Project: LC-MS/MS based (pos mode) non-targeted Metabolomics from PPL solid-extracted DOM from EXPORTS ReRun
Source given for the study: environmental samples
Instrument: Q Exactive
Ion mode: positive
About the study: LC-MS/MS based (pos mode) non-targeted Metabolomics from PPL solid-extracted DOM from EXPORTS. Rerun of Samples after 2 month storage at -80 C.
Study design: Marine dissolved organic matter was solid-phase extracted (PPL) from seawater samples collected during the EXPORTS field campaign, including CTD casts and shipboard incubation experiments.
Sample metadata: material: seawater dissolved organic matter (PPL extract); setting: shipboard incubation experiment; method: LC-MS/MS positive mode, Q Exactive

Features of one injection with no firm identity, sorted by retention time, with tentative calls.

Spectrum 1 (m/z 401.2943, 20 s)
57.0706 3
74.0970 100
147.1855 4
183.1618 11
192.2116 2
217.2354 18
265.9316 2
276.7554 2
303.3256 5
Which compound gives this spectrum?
Fragments with one fitting formula: 74.0970 C4H12N+. Formula candidates: C28H37N2+ (36% of fragment height).

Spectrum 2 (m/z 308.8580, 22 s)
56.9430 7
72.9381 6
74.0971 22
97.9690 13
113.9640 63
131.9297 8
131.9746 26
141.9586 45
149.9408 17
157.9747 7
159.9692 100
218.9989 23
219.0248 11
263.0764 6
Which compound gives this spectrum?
Reads as inorganic or metal-containing ion.

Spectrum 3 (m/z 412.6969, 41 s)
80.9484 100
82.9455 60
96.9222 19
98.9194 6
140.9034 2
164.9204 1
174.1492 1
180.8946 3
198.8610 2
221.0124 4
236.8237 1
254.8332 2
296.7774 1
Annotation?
Reads as inorganic or metal-containing ion.

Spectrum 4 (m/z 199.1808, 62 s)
55.0549 4
58.0655 3
69.0705 8 C5H9+
71.0859 2
72.0449 6 C3H6NO+
74.0971 100 C4H12N+
83.0858 7 C6H11+
84.9600 3
86.0604 4
97.0649 4
100.0762 27 C5H10NO+ (C6H13N lost)
114.0917 47 C6H12NO+ (C5H11N lost)
131.1179 4 C6H15N2O+ (C5H8 lost)
136.0755 3
153.1019 5
154.0865 3
157.0972 15
176.0331 4
181.0971 8
182.1165 2
194.0431 8
199.1804 76 C11H23N2O+ (precursor)
What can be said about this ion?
C11H23N2O+; most likely C11H22N2O as [M+H]+. No structure assigned. Likely class: Organic carbonic acids and derivatives.
Ranked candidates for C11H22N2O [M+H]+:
3-cyclohexyl-1,1-diethylurea, CCN(CC)C(=O)NC1CCCCC1: 20%
not listed: 80%

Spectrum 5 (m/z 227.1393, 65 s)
59.0609 6 C2H7N2+
100.0761 24 C5H10NO+
100.1126 56 C6H14N+
109.0649 8 C7H9O+
110.0606 7 C6H8NO+
111.0439 8 C6H7O2+
124.0761 7 C7H10NO+
128.0704 13 C6H10NO2+ (C5H9NO lost)
166.1227 10 C10H16NO+ (CH3NO2 lost)
167.1181 6 C9H15N2O+ (C2H4O2 lost)
169.0857 11 C9H13O3+ (C2H6N2 lost)
180.9594 15
181.0978 7 C9H13N2O2+ (C2H6O lost)
181.1340 5 C10H17N2O+ (CH2O2 lost)
182.1171 8
209.0917 9
209.1297 8 C11H17N2O2+ (H2O lost)
209.1647 10
210.1126 39 C11H16NO3+ (NH3 lost)
219.2551 7
219.2806 12
227.1386 100 C11H19N2O3+ (precursor)
Identity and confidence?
C11H19N2O3+; most likely C11H18N2O3 as [M+H]+. No structure assigned.

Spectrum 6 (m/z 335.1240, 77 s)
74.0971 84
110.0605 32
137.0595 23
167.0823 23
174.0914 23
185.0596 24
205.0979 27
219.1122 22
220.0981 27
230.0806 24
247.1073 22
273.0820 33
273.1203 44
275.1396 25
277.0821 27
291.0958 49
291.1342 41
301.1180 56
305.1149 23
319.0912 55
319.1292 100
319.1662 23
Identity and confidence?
Ion formula probably C16H19N2O6+. Another ion of the same compound would help confirm this.

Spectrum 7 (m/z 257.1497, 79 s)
58.0659 20 C3H8N+
74.0969 6 C4H12N+
82.0657 7 C5H8N+
86.0604 7 C4H8NO+
110.0603 11 C6H8NO+
113.0600 18 C6H9O2+
116.0707 7 C5H10NO2+
124.0762 10 C7H10NO+
128.0711 10 C6H10NO2+
140.0705 11 C7H10NO2+
152.0706 12 C8H10NO2+
154.0864 8 C8H12NO2+
165.1028 32 C9H13N2O+ (C3H8O3 lost)
166.0865 16 C9H12NO2+ (C3H9NO2 lost)
180.1021 10 C10H14NO2+ (C2H7NO2 lost)
183.0794 6
197.1289 33 C10H17N2O2+ (C2H4O2 lost)
210.9517 28
211.1094 9
213.1391 7
215.1394 9 C10H19N2O3+ (C2H2O lost)
257.1516 100 C12H21N2O4+ (precursor)
Best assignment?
Ion formula probably C12H21N2O4+.

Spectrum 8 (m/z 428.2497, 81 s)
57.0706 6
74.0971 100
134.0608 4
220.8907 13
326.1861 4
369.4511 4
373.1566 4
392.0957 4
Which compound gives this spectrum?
Fragments with one fitting formula: 74.0971 C4H12N+. Formula candidates: C18H38NO10+ (46% of fragment height).

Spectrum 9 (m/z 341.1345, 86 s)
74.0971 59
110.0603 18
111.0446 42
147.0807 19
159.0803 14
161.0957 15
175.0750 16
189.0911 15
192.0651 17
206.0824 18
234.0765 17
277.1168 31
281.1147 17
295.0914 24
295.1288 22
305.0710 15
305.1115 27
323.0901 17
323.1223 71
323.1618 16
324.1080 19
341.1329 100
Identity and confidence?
Losses from the precursor: NH3 to 324.1080, CH2O2 to 295.1288, C2H4O2 to 281.1147. Fragments with one fitting formula: 111.0446 C6H7O2+, 110.0603 C6H8NO+.

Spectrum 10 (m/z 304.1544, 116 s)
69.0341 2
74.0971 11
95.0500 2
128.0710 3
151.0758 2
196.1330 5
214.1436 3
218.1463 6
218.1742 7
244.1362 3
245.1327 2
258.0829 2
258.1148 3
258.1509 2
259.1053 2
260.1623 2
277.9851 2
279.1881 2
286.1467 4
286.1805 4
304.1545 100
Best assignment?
C17H22NO4+; most likely C17H21NO4 as [M+H]+. No structure assigned.

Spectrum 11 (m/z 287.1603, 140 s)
67.0548 4
83.0493 8 C5H7O+
95.0494 4
99.0443 4
100.0760 20 C5H10NO+
105.0699 4
111.0444 100 C6H7O2+
113.9638 4
128.0708 59 C6H10NO2+
143.0701 15 C7H11O3+
143.0838 4
149.0603 4
160.0977 4
169.1007 4
171.0797 4
171.1169 4
185.0967 6
197.0964 4
213.0899 7
227.1053 4
238.1080 16 C12H16NO4+ (CH7NO lost)
241.1235 6
What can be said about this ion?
Ion formula probably C13H23N2O5+.

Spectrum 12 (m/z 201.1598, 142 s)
55.0551 2
60.0450 4 C2H6NO+
71.0498 3
72.0450 11 C3H6NO+
83.0861 5 C6H11+
100.1125 65 C6H14N+
114.0917 100 C6H12NO+ (C4H9NO lost)
117.1387 2
131.1181 6 C6H15N2O+ (C4H6O lost)
132.9589 1
142.1228 48 C8H16NO+ (C2H5NO lost)
145.0647 2
145.1011 2
155.0857 3
155.9748 9
156.9822 2
159.1493 82 C8H19N2O+ (C2H2O lost)
159.9453 1
173.0961 2
177.9564 7
183.1499 4
201.1599 20 C10H21N2O2+ (precursor)
Best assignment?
[M+H]+ of C10H20N2O2; best candidate, uncertain: N,n'-diacetyl-1,6-diaminohexane, CC(=O)NCCCCCCNC(C)=O. Likely class: Carboxylic acids and derivatives.
Ranked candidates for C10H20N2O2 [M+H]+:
N,n'-diacetyl-1,6-diaminohexane, CC(=O)NCCCCCCNC(C)=O: 58%
not listed: 42%

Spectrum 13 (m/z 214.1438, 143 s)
53.0393 21 C4H5+
57.0706 14 C4H9+
69.0706 25 C5H9+
83.9304 12
86.0970 65 C5H12N+
95.0496 45 C6H7O+
100.0762 9 C5H10NO+
102.9485 11
105.0451 25
111.0444 10 C6H7O2+
114.0917 15 C6H12NO+
119.9511 12
128.0709 10 C6H10NO2+ (C5H10O lost)
140.0708 10 C7H10NO2+ (C4H10O lost)
141.0005 100
149.9406 15
158.0270 46
168.1384 21 C10H18NO+ (CH2O2 lost)
186.1490 29 C10H20NO2+ (CO lost)
196.1334 30 C11H18NO2+ (H2O lost)
208.9538 10
214.1434 61 C11H20NO3+ (precursor)
What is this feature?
The ion is C11H20NO3+.
Ranked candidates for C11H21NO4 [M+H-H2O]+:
6-(5-hydroxypentylamino)-6-oxohexanoic acid, O=C(O)CCCCC(=O)NCCCCCO: 16%
not listed: 84%

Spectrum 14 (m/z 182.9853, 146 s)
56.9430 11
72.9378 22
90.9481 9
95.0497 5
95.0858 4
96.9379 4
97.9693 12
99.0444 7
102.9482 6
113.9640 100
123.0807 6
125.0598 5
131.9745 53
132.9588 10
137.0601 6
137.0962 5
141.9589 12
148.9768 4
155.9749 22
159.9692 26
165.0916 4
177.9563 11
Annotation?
Reads as inorganic or metal-containing ion.

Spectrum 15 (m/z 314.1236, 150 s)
69.0705 36 C5H9+
74.0971 100 C4H12N+
88.0397 19 C3H6NO2+
136.0752 13 C8H10NO+
145.1006 16
147.0801 13 C10H11O+
182.0816 13 C9H12NO3+
189.0900 14
208.0964 25
210.1490 18
218.8681 42
222.1122 15 C12H16NO3+ (C2H4O4 lost)
228.1592 41
232.0979 16 C13H14NO3+ (CH6O4 lost)
236.0911 37
246.1697 15
250.1095 23
251.0904 15
268.1191 21 C13H18NO5+ (CH2O2 lost)
278.1017 23
296.1146 44 C14H18NO6+ (H2O lost)
308.9001 28
Which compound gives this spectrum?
Ion formula probably C14H20NO7+.
